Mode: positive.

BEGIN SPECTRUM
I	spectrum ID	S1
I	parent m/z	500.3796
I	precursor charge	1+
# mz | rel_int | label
99.080 | 0.04 | C6H11O+
101.096 | 0.03 | 
115.075 | 0.09 | C6H11O2+
117.091 | 1.00 | C6H13O2+
175.133 | 0.41 | C9H19O3+
233.175 | 0.14 | C12H25O4+
251.185 | 0.03 | 
291.216 | 0.03 | 
309.227 | 0.03 | 
483.353 | 0.06 | C24H51O9+
END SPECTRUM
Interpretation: Likely PPG (8), CC(O)COC(C)COC(C)COC(C)COC(C)COC(C)COC(C)COC(C)CO (C24H50O9, [M+NH4]+). Likely class: Organooxygen compounds. (p = 0.77). RT = 463 s.
Possible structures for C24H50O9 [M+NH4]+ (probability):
PPG (8), CC(O)COC(C)COC(C)COC(C)COC(C)COC(C)COC(C)COC(C)CO: 0.77
OCCCOCCCOCCCOCCCOCCCOCCCOCCCOCCCO: 0.05
CC(O)COC(C)COC(C)COC(C)COCC(C)OCC(C)OCC(C)OCC(C)O: 0.04
none of these: 0.14

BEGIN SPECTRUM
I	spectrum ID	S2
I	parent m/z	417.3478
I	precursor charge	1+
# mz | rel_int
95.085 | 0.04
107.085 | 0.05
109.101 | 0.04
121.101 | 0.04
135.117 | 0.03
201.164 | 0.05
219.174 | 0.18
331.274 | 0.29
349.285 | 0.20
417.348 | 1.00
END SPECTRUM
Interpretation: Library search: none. Candidate ion formulas, none certain: C26H45N2O2+ (100% of fragment height). Top candidate: [M+H]+ of C26H44N2O2. Assuming C26H45N2O2+: assigned ions: 349.285 C21H37N2O2+, 331.274 C21H35N2O+, 219.174 C15H23O+, 201.164 C15H21+, 135.117 C10H15+, 121.101 C9H13+, 109.101 C8H13+, 107.085 C8H11+, 95.085 C7H11+. Neutral losses: C5H8 to 349.285. RT = 467 s

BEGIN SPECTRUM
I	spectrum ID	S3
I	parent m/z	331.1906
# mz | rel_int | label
107.085 | 0.23 | C8H11+
109.065 | 0.24 | C7H9O+
177.055 | 0.24 | C10H9O3+
223.060 | 0.19 | 
243.138 | 0.20 | C16H19O2+
271.107 | 0.33 | 
271.133 | 0.24 | C17H19O3+
303.159 | 0.21 | C18H23O4+
313.180 | 0.24 | C20H25O3+
331.190 | 1.00 | C20H27O4+ (precursor)
END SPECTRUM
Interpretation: The ion is C20H27O4+. (p = 0.99). RT = 486 s

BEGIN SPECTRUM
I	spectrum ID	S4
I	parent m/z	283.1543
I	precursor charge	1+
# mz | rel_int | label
99.044 | 0.19 | C5H7O2+
107.086 | 0.19 | C8H11+
121.101 | 0.18 | C9H13+
125.096 | 0.26 | C8H13O+
149.096 | 0.19 | C10H13O+
167.070 | 1.00 | C9H11O3+
177.091 | 0.24 | C11H13O2+
191.107 | 0.23 | C12H15O2+
205.122 | 0.17 | C13H17O2+
223.132 | 0.18 | 
END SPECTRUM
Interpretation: Likely formula C15H22O5 ([M+H]+, ion C15H23O5+). (p = 0.86). RT = 491 s

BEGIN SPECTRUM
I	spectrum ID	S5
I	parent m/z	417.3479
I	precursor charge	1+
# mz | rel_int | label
93.070 | 0.13 | C7H9+
95.085 | 0.11 | C7H11+
107.085 | 0.18 | C8H11+
114.091 | 0.48 | C6H12NO+
121.101 | 0.14 | C9H13+
131.118 | 0.63 | C6H15N2O+
145.101 | 0.11 | C11H13+
149.133 | 0.32 | C11H17+
199.180 | 0.44 | C11H23N2O+
417.348 | 1.00 | C26H45N2O2+ (precursor)
END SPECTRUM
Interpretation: Ion formula probably C26H45N2O2+. (p = 0.67). RT = 500 s

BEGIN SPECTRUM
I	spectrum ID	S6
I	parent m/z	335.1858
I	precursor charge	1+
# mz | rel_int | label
81.070 | 0.27 | C6H9+
95.086 | 0.23 | C7H11+
107.086 | 0.16 | C8H11+
109.101 | 0.23 | C8H13+
114.091 | 0.89 | 
121.101 | 0.13 | C9H13+
131.118 | 1.00 | 
149.133 | 0.16 | C11H17+
303.159 | 0.69 | C18H23O4+
335.185 | 0.44 | C19H27O5+ (precursor)
END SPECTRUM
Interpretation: The ion is C19H27O5+. (p = 0.99). RT = 505 s

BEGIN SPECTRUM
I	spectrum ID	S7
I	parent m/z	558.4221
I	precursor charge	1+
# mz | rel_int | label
81.070 | 0.06 | C6H9+
95.085 | 0.05 | C7H11+
97.065 | 0.06 | C6H9O+
99.081 | 0.06 | C6H11O+
109.065 | 0.06 | C7H9O+
109.101 | 0.05 | C8H13+
115.075 | 0.21 | C6H11O2+
117.091 | 1.00 | C6H13O2+
175.133 | 0.43 | C9H19O3+
233.175 | 0.14 | C12H25O4+
END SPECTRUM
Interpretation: Tentatively PPG (9), CC(O)COC(C)COC(C)COC(C)COC(C)COC(C)COC(C)COC(C)COC(C)CO (C27H56O10, [M+NH4]+). Likely class: Organooxygen compounds. (p = 0.64). RT = 511 s.
Possible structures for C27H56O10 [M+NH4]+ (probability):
PPG (9), CC(O)COC(C)COC(C)COC(C)COC(C)COC(C)COC(C)COC(C)COC(C)CO: 0.64
none of these: 0.36

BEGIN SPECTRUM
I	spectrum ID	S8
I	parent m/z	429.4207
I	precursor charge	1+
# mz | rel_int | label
81.070 | 0.26 | C6H9+
95.086 | 0.23 | C7H11+
109.101 | 0.19 | C8H13+
137.132 | 0.22 | C10H17+
138.128 | 0.16 | C9H16N+
140.143 | 0.15 | C9H18N+
149.132 | 0.19 | C11H17+
208.206 | 0.37 | C14H26N+
276.269 | 1.00 | C19H34N+
429.420 | 0.62 | C29H53N2+ (precursor)
END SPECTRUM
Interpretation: Tentatively CC(C)=CCNCCCCN(CC=C(C)C)CC1C(C)=CCC2C(C)(C)CCCC12C or a related isomer (C29H52N2, [M+H]+). (p = 0.51). RT = 533 s.
Possible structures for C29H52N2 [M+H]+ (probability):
CC(C)=CCNCCCCN(CC=C(C)C)CC1C(C)=CCC2C(C)(C)CCCC12C: 0.19
CC(C)=CCCC(C)=CCCC(C)=CCNCCCCNCC=C(C)CCC=C(C)C (in silico): 0.10
none of these: 0.71

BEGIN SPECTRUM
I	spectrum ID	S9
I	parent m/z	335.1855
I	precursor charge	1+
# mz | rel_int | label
81.070 | 0.52 | C6H9+
93.070 | 0.47 | C7H9+
95.086 | 0.62 | C7H11+
107.086 | 0.61 | C8H11+
109.101 | 0.67 | C8H13+
114.091 | 0.69 | 
131.118 | 0.65 | 
155.107 | 0.52 | C9H15O2+
303.159 | 0.49 | C18H23O4+
335.184 | 1.00 | C19H27O5+ (precursor)
END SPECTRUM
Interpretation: Ion formula probably C19H27O5+. (p = 0.85). RT = 544 s

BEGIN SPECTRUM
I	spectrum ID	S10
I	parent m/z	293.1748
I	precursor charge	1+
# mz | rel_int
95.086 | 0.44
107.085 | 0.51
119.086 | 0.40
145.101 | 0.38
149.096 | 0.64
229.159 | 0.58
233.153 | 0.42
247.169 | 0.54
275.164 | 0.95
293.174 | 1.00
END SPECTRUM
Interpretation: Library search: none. No formula scored well. Neutral losses: H2O to 275.164, CH2O2 to 247.169, C2H4O2 to 233.153, CH2O2 + H2O to 229.159. Fragments with one fitting formula: 149.096 C10H13O+, 145.101 C11H13+, 119.086 C9H11+, 107.085 C8H11+, 95.086 C7H11+. RT = 544 s

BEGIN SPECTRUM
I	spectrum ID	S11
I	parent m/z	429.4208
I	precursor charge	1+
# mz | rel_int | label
81.070 | 0.26 | C6H9+
95.086 | 0.24 | C7H11+
109.101 | 0.19 | C8H13+
137.132 | 0.28 | C10H17+
138.128 | 0.15 | C9H16N+
140.143 | 0.15 | C9H18N+
149.133 | 0.17 | C11H17+
208.206 | 0.37 | C14H26N+
276.269 | 1.00 | C19H34N+
429.420 | 0.58 | C29H53N2+ (precursor)
END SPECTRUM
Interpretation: Tentatively CC(C)=CCNCCCCN(CC=C(C)C)CC1C(C)=CCC2C(C)(C)CCCC12C or a related isomer (C29H52N2, [M+H]+). (p = 0.51). RT = 546 s.
Possible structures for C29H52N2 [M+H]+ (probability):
CC(C)=CCNCCCCN(CC=C(C)C)CC1C(C)=CCC2C(C)(C)CCCC12C: 0.19
CC(C)=CCCC(C)=CCCC(C)=CCNCCCCNCC=C(C)CCC=C(C)C (in silico): 0.10
none of these: 0.71

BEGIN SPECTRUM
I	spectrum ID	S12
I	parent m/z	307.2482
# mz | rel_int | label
81.070 | 0.33 | C6H9+
95.086 | 0.29 | C7H11+
107.086 | 0.37 | C8H11+
109.065 | 0.28 | C7H9O+
109.101 | 0.37 | C8H13+
119.086 | 0.31 | C9H11+
187.112 | 0.29 | 
229.122 | 0.76 | 
247.133 | 1.00 | 
289.180 | 0.44 | 
END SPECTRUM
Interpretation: Likely formula C16H34O5 ([M+H]+, ion C16H35O5+). (p = 0.89). RT = 549 s.
Possible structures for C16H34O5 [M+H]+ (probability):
CCCCOCC(C)OCC(C)OCC(C)OCC(C)O: 0.09
2-[2-[2-(2-butoxypropoxy)propoxy]propoxy]propan-1-ol, CCCCOC(C)COC(C)COC(C)COC(C)CO: 0.04
none of these: 0.87

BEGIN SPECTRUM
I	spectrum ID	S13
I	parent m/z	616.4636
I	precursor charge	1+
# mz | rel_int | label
95.086 | 0.06 | C7H11+
97.065 | 0.06 | C6H9O+
99.080 | 0.05 | C6H11O+
101.096 | 0.05 | C6H13O+
115.075 | 0.20 | C6H11O2+
117.091 | 1.00 | C6H13O2+
156.102 | 0.05 | C8H14NO2+
175.133 | 0.41 | C9H19O3+
184.074 | 0.05 | 
233.175 | 0.15 | C12H25O4+
END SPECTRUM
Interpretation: Tentatively PPG (10), CC(O)COC(C)COC(C)COC(C)COC(C)COC(C)COC(C)COC(C)COC(C)COC(C)CO (C30H62O11, [M+NH4]+). (p = 0.67). RT = 550 s.
Possible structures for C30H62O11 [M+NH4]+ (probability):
PPG (10), CC(O)COC(C)COC(C)COC(C)COC(C)COC(C)COC(C)COC(C)COC(C)COC(C)CO: 0.67
CC(O)COC(C)COC(C)COC(C)COC(C)COCC(C)OCC(C)OCC(C)OCC(C)OCC(C)O: 0.07
none of these: 0.26

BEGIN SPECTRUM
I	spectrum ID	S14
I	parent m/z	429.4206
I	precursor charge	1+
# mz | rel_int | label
81.070 | 0.27 | C6H9+
95.086 | 0.25 | C7H11+
109.101 | 0.20 | C8H13+
137.132 | 0.28 | C10H17+
138.128 | 0.15 | C9H16N+
140.143 | 0.16 | C9H18N+
149.132 | 0.17 | C11H17+
208.206 | 0.39 | C14H26N+
276.269 | 1.00 | C19H34N+
429.420 | 0.62 | C29H53N2+ (precursor)
END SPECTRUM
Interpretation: Tentatively CC(C)=CCNCCCCN(CC=C(C)C)CC1C(C)=CCC2C(C)(C)CCCC12C or a related isomer (C29H52N2, [M+H]+). (p = 0.51). RT = 552 s.
Possible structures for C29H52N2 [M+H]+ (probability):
CC(C)=CCNCCCCN(CC=C(C)C)CC1C(C)=CCC2C(C)(C)CCCC12C: 0.19
CC(C)=CCCC(C)=CCCC(C)=CCNCCCCNCC=C(C)CCC=C(C)C (in silico): 0.10
none of these: 0.71

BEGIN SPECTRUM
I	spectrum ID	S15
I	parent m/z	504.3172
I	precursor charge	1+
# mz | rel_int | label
81.070 | 0.81 | C6H9+
93.070 | 0.88 | C7H9+
95.086 | 1.00 | C7H11+
97.065 | 0.81 | C6H9O+
107.085 | 0.79 | C8H11+
109.065 | 0.68 | C7H9O+
109.101 | 0.86 | C8H13+
119.085 | 0.60 | C9H11+
121.101 | 0.77 | C9H13+
135.117 | 0.65 | C10H15+
END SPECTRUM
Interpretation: Ion formula probably C25H46NO9+. (p = 0.84). RT = 574 s

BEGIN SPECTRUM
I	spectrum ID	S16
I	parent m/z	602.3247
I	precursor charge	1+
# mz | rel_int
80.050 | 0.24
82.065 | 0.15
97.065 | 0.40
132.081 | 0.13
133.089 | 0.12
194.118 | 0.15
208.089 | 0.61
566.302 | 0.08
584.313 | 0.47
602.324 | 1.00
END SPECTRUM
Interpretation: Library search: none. Candidate ion formulas, none certain: C33H49NO7P+ (100% of fragment height). Top candidate: [M+H]+ of C33H48NO7P. Assuming C33H49NO7P+: peaks explained: 584.313 C33H47NO6P+, 566.302 C33H45NO5P+, 194.118 C11H16NO2+, 132.081 C9H10N+, 97.065 C6H9O+, 82.065 C5H8N+, 80.050 C5H6N+. Neutral losses: H2O to 584.313, 2 H2O to 566.302. RT = 596 s

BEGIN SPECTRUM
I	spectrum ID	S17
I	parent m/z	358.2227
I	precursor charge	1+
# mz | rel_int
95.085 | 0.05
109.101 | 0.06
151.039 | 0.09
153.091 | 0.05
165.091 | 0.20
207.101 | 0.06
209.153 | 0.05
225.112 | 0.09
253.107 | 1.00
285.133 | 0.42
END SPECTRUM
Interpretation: Likely formula C18H28O6 ([M+NH4]+, ion C18H32NO6+). Some main peaks are unassigned, so the spectrum may be mixed. RT = 597 s

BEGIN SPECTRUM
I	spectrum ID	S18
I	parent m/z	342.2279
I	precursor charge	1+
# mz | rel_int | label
81.070 | 0.22 | C6H9+
95.086 | 0.27 | C7H11+
191.107 | 0.29 | 
209.117 | 0.71 | C12H17O3+
237.112 | 1.00 | 
269.139 | 0.37 | C14H21O5+
275.164 | 0.40 | C17H23O3+
279.196 | 0.31 | C17H27O3+
293.176 | 0.53 | 
325.202 | 0.34 | 
END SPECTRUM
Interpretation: Likely formula C18H28O5 ([M+NH4]+, ion C18H32NO5+). (p = 0.86). RT = 608 s

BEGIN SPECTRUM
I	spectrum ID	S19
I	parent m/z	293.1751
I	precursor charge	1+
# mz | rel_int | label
85.065 | 0.08 | C5H9O+
95.086 | 0.06 | C7H11+
107.086 | 0.06 | C8H11+
181.050 | 0.16 | C9H9O4+
191.107 | 0.09 | C12H15O2+
209.117 | 0.20 | C12H17O3+
219.102 | 0.06 | C13H15O3+
237.112 | 0.61 | C13H17O4+
251.127 | 0.06 | C14H19O4+
293.175 | 1.00 | C17H25O4+ (precursor)
END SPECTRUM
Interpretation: The ion is C17H25O4+. A better scan would help confirm this. (p = 0.98). RT = 628 s

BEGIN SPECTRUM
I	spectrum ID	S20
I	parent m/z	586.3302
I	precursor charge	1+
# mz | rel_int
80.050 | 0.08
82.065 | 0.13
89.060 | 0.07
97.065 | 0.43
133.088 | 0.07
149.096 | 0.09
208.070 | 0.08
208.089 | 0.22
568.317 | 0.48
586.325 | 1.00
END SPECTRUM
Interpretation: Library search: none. No formula scored well. Fragments with one fitting formula: 149.096 C10H13O+, 97.065 C6H9O+, 89.060 C4H9O2+, 82.065 C5H8N+, 80.050 C5H6N+. Commonly read as 89.060 (polyethylene glycol unit), though other structures fit. RT = 633 s

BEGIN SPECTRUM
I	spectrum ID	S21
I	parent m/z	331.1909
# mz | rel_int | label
81.070 | 0.21 | C6H9+
83.086 | 0.18 | C6H11+
90.055 | 0.40 | 
95.086 | 0.17 | C7H11+
149.060 | 1.00 | C9H9O2+
155.143 | 0.15 | C10H19O+
156.102 | 0.13 | 
271.169 | 0.36 | C18H23O2+
275.125 | 0.19 | 
331.189 | 0.34 | C20H27O4+ (precursor)
END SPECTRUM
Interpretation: Likely formula C20H26O4 ([M+H]+, ion C20H27O4+). (p = 0.72). RT = 633 s

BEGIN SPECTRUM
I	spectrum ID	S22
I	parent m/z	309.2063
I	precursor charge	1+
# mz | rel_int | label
85.029 | 0.19 | C4H5O2+
133.101 | 0.24 | C10H13+
137.060 | 0.34 | C8H9O2+
147.117 | 0.14 | C11H15+
193.122 | 0.98 | C12H17O2+
221.118 | 1.00 | C13H17O3+
221.153 | 0.48 | C14H21O2+
253.144 | 0.41 | C14H21O4+
277.180 | 0.38 | C17H25O3+
295.190 | 0.15 | C17H27O4+
END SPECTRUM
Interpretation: Likely formula C18H28O4 ([M+H]+, ion C18H29O4+). (p = 0.84). RT = 635 s

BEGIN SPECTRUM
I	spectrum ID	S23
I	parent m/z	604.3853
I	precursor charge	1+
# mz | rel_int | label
87.044 | 0.32 | C4H7O2+
121.065 | 0.16 | C8H9O+
163.075 | 0.12 | C10H11O2+
177.127 | 1.00 | C12H17O+ (piece *Cc1cc(C)c(O)c(C(C)(C)C)c1)
207.102 | 0.60 | C12H15O3+
219.138 | 0.07 | C14H19O2+ (piece *C(=O)CCc1cc(C)c(O)c(C(C)(C)C)c1)
236.149 | 0.07 | C10H22NO5+
263.164 | 0.66 | C16H23O3+ (piece *CCOC(=O)CCc1cc(C)c(O)c(C(C)(C)C)c1)
446.348 | 0.04 | 
572.416 | 0.12 | 
END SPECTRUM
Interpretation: Likely Cc1cc(CCC(=O)OCCOCCOCCOC(=O)CCc2cc(C)c(O)c(C(C)(C)C)c2)cc(C(C)(C)C)c1O (C34H50O8, [M+NH4]+). Likely class: Benzene and substituted derivatives. (p = 0.84). RT = 640 s.
Possible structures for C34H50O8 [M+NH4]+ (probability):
Cc1cc(CCC(=O)OCCOCCOCCOC(=O)CCc2cc(C)c(O)c(C(C)(C)C)c2)cc(C(C)(C)C)c1O: 0.84
none of these: 0.16

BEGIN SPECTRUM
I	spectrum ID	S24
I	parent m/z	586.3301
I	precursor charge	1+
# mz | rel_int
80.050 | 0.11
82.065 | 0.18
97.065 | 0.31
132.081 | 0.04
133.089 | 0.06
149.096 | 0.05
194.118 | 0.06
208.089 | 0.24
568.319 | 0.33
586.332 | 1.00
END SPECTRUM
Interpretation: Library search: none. Candidate ion formulas, none certain: C33H49NO6P+ (100% of fragment height). Assuming C33H49NO6P+: fragment formulas: 568.319 C33H47NO5P+, 194.118 C11H16NO2+, 149.096 C10H13O+, 132.081 C9H10N+, 97.065 C6H9O+, 82.065 C5H8N+, 80.050 C5H6N+. Neutral losses: H2O to 568.319. RT = 645 s

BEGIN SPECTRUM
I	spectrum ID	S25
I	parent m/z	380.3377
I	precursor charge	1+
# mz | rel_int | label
85.101 | 0.09 | C6H13+
89.060 | 1.00 | 
95.086 | 0.03 | 
107.070 | 0.10 | C4H11O3+
117.091 | 0.04 | 
133.086 | 0.52 | 
151.097 | 0.09 | C6H15O4+
177.112 | 0.11 | 
195.123 | 0.94 | C8H19O5+
363.311 | 0.15 | C20H43O5+
END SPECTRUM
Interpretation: [M+NH4]+ of C20H42O5; probably 3,6,9,12-Tetraoxatetracosan-1-ol, CCCCCCCCCCCCOCCOCCOCCOCCO or a near isomer. Likely class: Organooxygen compounds. (p = 0.82). RT = 651 s.
Possible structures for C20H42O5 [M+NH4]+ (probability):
3,6,9,12-Tetraoxatetracosan-1-ol, CCCCCCCCCCCCOCCOCCOCCOCCO: 0.82
2-[2-[2-[2-(3-methylundecoxy)ethoxy]ethoxy]ethoxy]ethanol, CCCCCCCCC(C)CCOCCOCCOCCOCCO: 0.06
none of these: 0.12

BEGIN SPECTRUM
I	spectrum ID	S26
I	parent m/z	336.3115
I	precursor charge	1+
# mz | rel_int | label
81.070 | 0.01 | 
85.101 | 0.05 | C6H13+
89.060 | 0.80 | 
107.070 | 0.06 | C4H11O3+
133.086 | 0.14 | 
151.097 | 1.00 | C6H15O4+
219.138 | 0.02 | 
220.142 | 0.05 | 
251.201 | 0.02 | 
319.284 | 0.03 | 
END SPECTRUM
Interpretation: [M+NH4]+ of C18H38O4; probably Triethylene Glycol Monododecyl Ether, CCCCCCCCCCCCOCCOCCOCCO or a near isomer. Likely class: Organooxygen compounds. (p = 0.71). RT = 651 s.
Possible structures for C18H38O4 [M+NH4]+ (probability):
Triethylene Glycol Monododecyl Ether, CCCCCCCCCCCCOCCOCCOCCO: 0.71
2-[2-[2-(10-methylundecoxy)ethoxy]ethoxy]ethanol, CC(C)CCCCCCCCCOCCOCCOCCO: 0.06
2-[2-[2-(3-methylundecoxy)ethoxy]ethoxy]ethanol, CCCCCCCCC(C)CCOCCOCCOCCO: 0.05
2-[2-[2-(9-methylundecoxy)ethoxy]ethoxy]ethanol, CCC(C)CCCCCCCCOCCOCCOCCO: 0.04
2-[2-[2-(5-methylundecoxy)ethoxy]ethoxy]ethanol, CCCCCCC(C)CCCCOCCOCCOCCO: 0.03
none of these: 0.11

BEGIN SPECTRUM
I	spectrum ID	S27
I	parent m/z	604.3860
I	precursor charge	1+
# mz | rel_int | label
87.044 | 0.38 | C4H7O2+
89.060 | 0.04 | 
95.086 | 0.03 | 
121.065 | 0.18 | C8H9O+
163.076 | 0.13 | C10H11O2+
177.127 | 1.00 | C12H17O+ (piece *Cc1cc(C)c(O)c(C(C)(C)C)c1)
207.102 | 0.62 | C12H15O3+
219.138 | 0.07 | C14H19O2+ (piece *C(=O)CCc1cc(C)c(O)c(C(C)(C)C)c1)
263.164 | 0.67 | C16H23O3+ (piece *CCOC(=O)CCc1cc(C)c(O)c(C(C)(C)C)c1)
572.417 | 0.05 | 
END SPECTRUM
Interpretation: Likely Cc1cc(CCC(=O)OCCOCCOCCOC(=O)CCc2cc(C)c(O)c(C(C)(C)C)c2)cc(C(C)(C)C)c1O (C34H50O8, [M+NH4]+). Likely class: Benzene and substituted derivatives. (p = 0.83). RT = 652 s.
Possible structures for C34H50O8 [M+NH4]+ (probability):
Cc1cc(CCC(=O)OCCOCCOCCOC(=O)CCc2cc(C)c(O)c(C(C)(C)C)c2)cc(C(C)(C)C)c1O: 0.83
none of these: 0.17

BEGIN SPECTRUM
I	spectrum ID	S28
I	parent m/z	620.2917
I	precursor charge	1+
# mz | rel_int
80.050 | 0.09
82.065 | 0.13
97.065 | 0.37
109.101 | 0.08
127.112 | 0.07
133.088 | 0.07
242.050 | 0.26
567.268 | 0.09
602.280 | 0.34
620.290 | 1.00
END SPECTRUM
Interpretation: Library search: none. Candidate ion formulas, none certain: C28H46NO14+ (92% of fragment height); C32H48NO7P2+ (100% of fragment height). Assuming C28H46NO14+: peaks explained: 602.280 C28H44NO13+, 242.050 C6H12NO9+, 127.112 C8H15O+, 109.101 C8H13+, 97.065 C6H9O+, 82.065 C5H8N+, 80.050 C5H6N+. Neutral losses: H2O to 602.280. RT = 653 s

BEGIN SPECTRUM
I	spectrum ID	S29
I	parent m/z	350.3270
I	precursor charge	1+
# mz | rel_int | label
85.101 | 0.32 | C6H13+
89.060 | 0.75 | 
99.117 | 0.03 | 
107.070 | 0.05 | C4H11O3+
111.117 | 0.01 | 
113.132 | 0.02 | 
127.148 | 0.01 | 
133.086 | 0.22 | 
151.097 | 1.00 | C6H15O4+
333.300 | 0.23 | C19H41O4+
END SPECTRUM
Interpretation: Tentatively 2-[2-(2-tridecoxyethoxy)ethoxy]ethanol, CCCCCCCCCCCCCOCCOCCOCCO or a related isomer (C19H40O4, [M+NH4]+). Likely class: Organooxygen compounds. (p = 0.57). RT = 656 s.
Possible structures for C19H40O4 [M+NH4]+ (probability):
2-[2-(2-tridecoxyethoxy)ethoxy]ethanol, CCCCCCCCCCCCCOCCOCCOCCO: 0.57
none of these: 0.43

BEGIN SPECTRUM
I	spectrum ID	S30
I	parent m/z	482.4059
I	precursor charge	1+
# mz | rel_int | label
81.070 | 0.05 | C6H9+
85.101 | 0.21 | C6H13+
89.060 | 1.00 | 
95.086 | 0.08 | C7H11+
107.086 | 0.06 | C8H11+
109.101 | 0.08 | C8H13+
133.086 | 0.67 | 
177.112 | 0.22 | 
283.175 | 0.36 | C12H27O7+
465.378 | 0.19 | C25H53O7+
END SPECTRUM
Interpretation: Likely formula C25H52O7 ([M+NH4]+, ion C25H56NO7+). (p = 0.81). RT = 659 s.
Possible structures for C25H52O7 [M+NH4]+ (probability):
CCCCCCCCCCCCCOCCOCCOCCOCCOCCOCCO: 0.13
CCCCCCCCCCCC(C)OCCOCCOCCOCCOCCOCCO (in silico): 0.07
none of these: 0.80

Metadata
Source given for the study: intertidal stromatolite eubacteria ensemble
Instrument: Q Exactive
Site: S9
Setting: marine water
Method: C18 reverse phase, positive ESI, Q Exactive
Material: pool water (dissolved organic matter)
Data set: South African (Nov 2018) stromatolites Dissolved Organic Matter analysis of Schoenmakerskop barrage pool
